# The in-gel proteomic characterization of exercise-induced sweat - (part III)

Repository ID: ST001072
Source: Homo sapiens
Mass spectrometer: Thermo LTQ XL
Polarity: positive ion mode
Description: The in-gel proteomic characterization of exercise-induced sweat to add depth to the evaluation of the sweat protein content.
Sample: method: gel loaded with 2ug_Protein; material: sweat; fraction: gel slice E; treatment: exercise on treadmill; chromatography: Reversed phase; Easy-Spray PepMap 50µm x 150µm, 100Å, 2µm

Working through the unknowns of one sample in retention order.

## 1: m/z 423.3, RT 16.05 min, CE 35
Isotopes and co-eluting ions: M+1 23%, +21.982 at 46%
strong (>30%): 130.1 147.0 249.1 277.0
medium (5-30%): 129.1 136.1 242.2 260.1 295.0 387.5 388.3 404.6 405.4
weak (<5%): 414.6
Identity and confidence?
Tentative composition C21H35N4O5+. The call may need more than this one scan.

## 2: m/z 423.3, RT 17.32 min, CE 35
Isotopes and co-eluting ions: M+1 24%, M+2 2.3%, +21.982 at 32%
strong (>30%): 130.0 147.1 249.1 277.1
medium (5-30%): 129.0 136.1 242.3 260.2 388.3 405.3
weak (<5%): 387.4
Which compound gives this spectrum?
Tentative composition C21H35N4O5+. The call may need more than this one scan.

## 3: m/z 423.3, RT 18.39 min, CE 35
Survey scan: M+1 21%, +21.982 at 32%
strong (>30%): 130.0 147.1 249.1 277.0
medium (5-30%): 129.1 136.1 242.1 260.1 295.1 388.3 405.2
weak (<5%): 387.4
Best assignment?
Tentative composition C21H35N4O5+. The call may need more than this one scan.

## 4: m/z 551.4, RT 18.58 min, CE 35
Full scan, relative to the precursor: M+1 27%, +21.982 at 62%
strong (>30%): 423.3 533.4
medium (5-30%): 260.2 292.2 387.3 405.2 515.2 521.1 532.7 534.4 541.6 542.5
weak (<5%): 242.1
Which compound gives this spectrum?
Tentative composition C29H52NaO8+. The call may need more than this one scan.

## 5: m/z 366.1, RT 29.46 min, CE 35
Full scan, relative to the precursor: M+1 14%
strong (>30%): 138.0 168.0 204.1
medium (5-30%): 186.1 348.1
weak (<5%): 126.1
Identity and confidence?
Tentative composition C14H24NO10+. The call may need more than this one scan.

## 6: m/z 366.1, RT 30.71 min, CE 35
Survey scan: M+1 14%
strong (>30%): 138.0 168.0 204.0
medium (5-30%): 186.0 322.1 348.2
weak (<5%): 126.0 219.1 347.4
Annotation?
Tentative composition C14H24NO10+. The call may need more than this one scan.

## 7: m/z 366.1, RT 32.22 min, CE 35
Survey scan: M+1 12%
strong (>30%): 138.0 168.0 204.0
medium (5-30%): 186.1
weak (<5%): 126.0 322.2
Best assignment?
[M+H-H2O]+ of C14H25NO11; a weak lead is Glycan Lacto-N-biose, CC(=O)NC1C(O)OC(CO)C(O)C1OC1OC(CO)C(O)C(O)C1O or something close to it. The call may need more than this one scan.
Chance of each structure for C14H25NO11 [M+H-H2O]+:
Glycan Lacto-N-biose, CC(=O)NC1C(O)OC(CO)C(O)C1OC1OC(CO)C(O)C(O)C1O 14%
Gal.beta.1-4GlcNAc, CC(=O)NC1C(O)OC(CO)C(OC2OC(CO)C(O)C(O)C2O)C1O 5%
GlcNAcbeta1-3Galbeta, CC(=O)NC1C(OC2C(O)C(O)OC(CO)C2O)OC(CO)C(O)C1O 3%
beta-Galp-(1->6)-GlcNAcp, CC(=O)NC1C(O)OC(COC2OC(CO)C(O)C(O)C2O)C(O)C1O 3%
beta-GalNAc-(1->4)-Gal, CC(=O)NC1C(OC2C(CO)OC(O)C(O)C2O)OC(CO)C(O)C1O 3%
none of these 72%

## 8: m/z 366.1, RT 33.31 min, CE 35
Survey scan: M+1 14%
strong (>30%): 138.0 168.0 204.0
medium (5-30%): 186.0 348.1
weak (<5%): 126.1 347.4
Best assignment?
Tentative composition C14H24NO10+. The call may need more than this one scan.

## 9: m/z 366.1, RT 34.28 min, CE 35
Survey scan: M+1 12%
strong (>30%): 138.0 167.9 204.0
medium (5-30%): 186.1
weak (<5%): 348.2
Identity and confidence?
[M+H-H2O]+ of C14H25NO11; a weak lead is Glycan Lacto-N-biose, CC(=O)NC1C(O)OC(CO)C(O)C1OC1OC(CO)C(O)C(O)C1O or something close to it. The call may need more than this one scan.
Chance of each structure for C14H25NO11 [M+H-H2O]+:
Glycan Lacto-N-biose, CC(=O)NC1C(O)OC(CO)C(O)C1OC1OC(CO)C(O)C(O)C1O 14%
Gal.beta.1-4GlcNAc, CC(=O)NC1C(O)OC(CO)C(OC2OC(CO)C(O)C(O)C2O)C1O 5%
GlcNAcbeta1-3Galbeta, CC(=O)NC1C(OC2C(O)C(O)OC(CO)C2O)OC(CO)C(O)C1O 3%
beta-Galp-(1->6)-GlcNAcp, CC(=O)NC1C(O)OC(COC2OC(CO)C(O)C(O)C2O)C(O)C1O 3%
beta-GalNAc-(1->4)-Gal, CC(=O)NC1C(OC2C(CO)OC(O)C(O)C2O)OC(CO)C(O)C1O 3%
none of these 72%

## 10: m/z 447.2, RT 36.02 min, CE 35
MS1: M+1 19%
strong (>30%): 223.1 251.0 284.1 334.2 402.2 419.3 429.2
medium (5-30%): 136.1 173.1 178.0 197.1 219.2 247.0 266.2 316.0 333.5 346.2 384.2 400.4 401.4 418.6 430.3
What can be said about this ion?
Tentative composition C22H31N4O6+. The call may need more than this one scan.

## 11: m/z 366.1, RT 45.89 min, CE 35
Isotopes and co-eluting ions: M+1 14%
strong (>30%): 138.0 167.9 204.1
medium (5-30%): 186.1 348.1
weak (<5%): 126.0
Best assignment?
Tentative composition C14H24NO10+. The call may need more than this one scan.

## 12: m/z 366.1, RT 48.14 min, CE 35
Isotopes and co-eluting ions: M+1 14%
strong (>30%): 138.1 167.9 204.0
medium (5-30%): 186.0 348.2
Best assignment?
Tentative composition C14H24NO10+. The call may need more than this one scan.

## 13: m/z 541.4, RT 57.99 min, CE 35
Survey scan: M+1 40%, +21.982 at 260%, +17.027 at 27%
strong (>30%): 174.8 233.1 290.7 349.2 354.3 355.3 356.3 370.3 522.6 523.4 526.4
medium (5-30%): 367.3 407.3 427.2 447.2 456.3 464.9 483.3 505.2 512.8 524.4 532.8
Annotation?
Tentative composition C27H57O10+. The call may need more than this one scan.
